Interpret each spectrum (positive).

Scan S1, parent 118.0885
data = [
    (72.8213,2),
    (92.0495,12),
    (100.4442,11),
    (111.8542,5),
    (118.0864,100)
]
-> Ion formula probably C5H12NO2+. A better scan would help confirm this. Retention 242 s.

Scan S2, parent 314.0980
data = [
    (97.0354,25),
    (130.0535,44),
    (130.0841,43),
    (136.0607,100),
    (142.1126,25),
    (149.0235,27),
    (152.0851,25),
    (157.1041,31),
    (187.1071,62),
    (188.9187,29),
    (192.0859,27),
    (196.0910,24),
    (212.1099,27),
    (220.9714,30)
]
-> [M+H]+ of C11H15N5O4S; best candidate, uncertain: 5'-Deoxy-5'-(methylsulfinyl)adenosine, C[S+]([O-])CC1OC(n2cnc3c(N)ncnc32)C(O)C1O. A better scan would help confirm this. Retention 272 s.
Ranked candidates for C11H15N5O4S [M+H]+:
  0.54 5'-Deoxy-5'-(methylsulfinyl)adenosine, C[S+]([O-])CC1OC(n2cnc3c(N)ncnc32)C(O)C1O
  0.46 other
Peaks:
  m/z 149.0235 C8H5O3+
  m/z 187.1071 C8H15N2O3+
  m/z 196.0910 C9H14N3S+

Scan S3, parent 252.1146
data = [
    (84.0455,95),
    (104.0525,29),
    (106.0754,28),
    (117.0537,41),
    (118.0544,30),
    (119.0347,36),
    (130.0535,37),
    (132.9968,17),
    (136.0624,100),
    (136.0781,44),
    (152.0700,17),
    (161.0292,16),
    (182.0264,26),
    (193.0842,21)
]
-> Low-mass fragments fit 84.0455 C4H6NO+. Retention 277 s.

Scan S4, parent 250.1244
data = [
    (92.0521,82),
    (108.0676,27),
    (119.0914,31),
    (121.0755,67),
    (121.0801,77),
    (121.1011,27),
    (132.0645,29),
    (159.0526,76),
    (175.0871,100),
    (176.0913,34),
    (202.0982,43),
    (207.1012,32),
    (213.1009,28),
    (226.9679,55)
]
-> Neutral losses: C5H7NO3 to 121.0801. Retention 196 s.

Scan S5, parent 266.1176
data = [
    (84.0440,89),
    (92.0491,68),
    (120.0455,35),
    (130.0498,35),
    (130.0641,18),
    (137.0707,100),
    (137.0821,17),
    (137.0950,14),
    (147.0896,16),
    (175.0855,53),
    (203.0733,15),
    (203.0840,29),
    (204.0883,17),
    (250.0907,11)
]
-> Ion C12H16N3O4+, likely [M+H]+ of C12H15N3O4; structure open. Retention 190 s.
Peaks:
  m/z 84.0440 C4H6NO+
  m/z 92.0491 C6H6N+
  m/z 120.0455 C7H6NO+
  m/z 130.0498 C5H8NO3+
  m/z 130.0641 C9H8N+
  m/z 137.0707 C7H9N2O+
  m/z 175.0855 C10H11N2O+
  m/z 203.0840 C11H11N2O2+

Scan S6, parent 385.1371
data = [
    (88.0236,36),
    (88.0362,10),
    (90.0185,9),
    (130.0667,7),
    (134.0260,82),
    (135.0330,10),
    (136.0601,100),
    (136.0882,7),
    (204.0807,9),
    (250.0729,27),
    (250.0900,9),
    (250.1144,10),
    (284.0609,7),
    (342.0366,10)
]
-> [M+H]+ of C14H20N6O5S; best candidate, uncertain: S-adenosylhomocysteine, Nc1ncnc2c1ncn2C1OC(CSCCC(N)C(=O)O)C(O)C1O. A better scan would help confirm this. Retention 232 s.
Ranked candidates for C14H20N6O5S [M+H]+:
  0.69 S-adenosylhomocysteine, Nc1ncnc2c1ncn2C1OC(CSCCC(N)C(=O)O)C(O)C1O
  0.03 Nc1ncnc2c1ncn2C1OC(C(O)SCCC(N)C(=O)O)CC1O
  0.28 other
Peaks:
  m/z 90.0185 C2H4NO3+
  m/z 130.0667 C9H8N+
  m/z 136.0882 C7H10N3+
  m/z 204.0807 C7H14N3O2S+

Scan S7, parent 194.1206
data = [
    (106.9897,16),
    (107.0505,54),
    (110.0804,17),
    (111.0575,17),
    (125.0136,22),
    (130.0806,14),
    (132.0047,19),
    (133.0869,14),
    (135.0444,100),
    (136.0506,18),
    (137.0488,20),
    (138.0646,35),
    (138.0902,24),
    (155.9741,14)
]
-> Ion formula C11H16NO2+; adduct and structure open. A better scan would help confirm this. Retention 204 s.

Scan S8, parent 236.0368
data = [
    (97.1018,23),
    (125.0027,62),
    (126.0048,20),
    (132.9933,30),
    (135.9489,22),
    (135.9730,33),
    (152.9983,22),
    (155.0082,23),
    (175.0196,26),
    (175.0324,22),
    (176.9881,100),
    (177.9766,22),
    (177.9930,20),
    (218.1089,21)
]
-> Unassigned. Retention 225 s.

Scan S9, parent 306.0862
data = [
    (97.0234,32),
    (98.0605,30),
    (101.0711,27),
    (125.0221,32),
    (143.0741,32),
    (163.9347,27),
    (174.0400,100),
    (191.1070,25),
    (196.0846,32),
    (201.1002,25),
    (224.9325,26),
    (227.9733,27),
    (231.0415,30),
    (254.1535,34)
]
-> Ion formula C10H13N5NaO5+; adduct and structure open. This ion alone may not settle the call. Much of the strong signal is not assigned to this ion. Retention 278 s.

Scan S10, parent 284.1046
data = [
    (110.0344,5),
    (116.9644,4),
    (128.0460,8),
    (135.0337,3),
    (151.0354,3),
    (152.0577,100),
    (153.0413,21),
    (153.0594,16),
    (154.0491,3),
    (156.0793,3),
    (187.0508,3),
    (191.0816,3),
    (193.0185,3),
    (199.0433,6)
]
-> Ion C10H14N5O5+, likely [M+H]+ of C10H13N5O5; structure open. Likely class: Purine nucleosides. A better scan would help confirm this. Retention 279 s.
Ranked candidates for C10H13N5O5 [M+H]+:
  0.39 Guanosine, Nc1nc2c(ncn2C2OC(CO)C(O)C2O)c(=O)[nH]1
  0.61 other
Peaks:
  m/z 110.0344 C4H4N3O+
  m/z 128.0460 C4H6N3O2+
  m/z 152.0577 C5H6N5O+
  m/z 153.0413 C5H5N4O2+

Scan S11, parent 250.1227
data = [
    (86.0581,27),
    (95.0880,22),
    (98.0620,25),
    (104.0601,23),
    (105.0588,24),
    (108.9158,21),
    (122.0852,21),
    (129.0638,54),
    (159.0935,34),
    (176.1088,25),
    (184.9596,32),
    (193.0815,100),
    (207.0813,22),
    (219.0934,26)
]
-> Low-mass fragments fit 98.0620 C5H8NO+. Retention 284 s.

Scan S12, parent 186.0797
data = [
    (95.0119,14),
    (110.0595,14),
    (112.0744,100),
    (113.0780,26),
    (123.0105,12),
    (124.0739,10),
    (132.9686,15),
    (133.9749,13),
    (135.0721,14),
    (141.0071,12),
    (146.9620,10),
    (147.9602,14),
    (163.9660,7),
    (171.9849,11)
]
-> Candidate ion formulas, none certain: C8H12NO4+ (38% of fragment height). Retention 208 s.

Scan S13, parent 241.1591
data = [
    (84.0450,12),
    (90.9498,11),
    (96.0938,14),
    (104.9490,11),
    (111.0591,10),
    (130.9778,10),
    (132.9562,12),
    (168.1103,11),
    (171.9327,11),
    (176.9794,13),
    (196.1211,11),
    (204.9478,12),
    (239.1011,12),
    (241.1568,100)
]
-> Not annotated. Retention 213 s.

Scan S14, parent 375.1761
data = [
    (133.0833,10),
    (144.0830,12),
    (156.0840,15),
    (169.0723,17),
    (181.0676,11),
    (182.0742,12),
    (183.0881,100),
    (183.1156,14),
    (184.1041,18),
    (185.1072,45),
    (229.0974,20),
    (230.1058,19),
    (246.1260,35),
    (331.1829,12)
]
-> Candidate ion formulas, none certain: C20H27N2O3S+ (89% of fragment height). Neutral losses: CO2 to 331.1829. Retention 266 s.

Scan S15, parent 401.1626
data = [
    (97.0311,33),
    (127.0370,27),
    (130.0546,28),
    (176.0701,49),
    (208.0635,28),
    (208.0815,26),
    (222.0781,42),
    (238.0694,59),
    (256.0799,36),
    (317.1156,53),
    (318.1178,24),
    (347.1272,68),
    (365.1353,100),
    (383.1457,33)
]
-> Neutral losses: 2 H2O to 365.1353, 3 H2O to 347.1272. Retention 267 s.
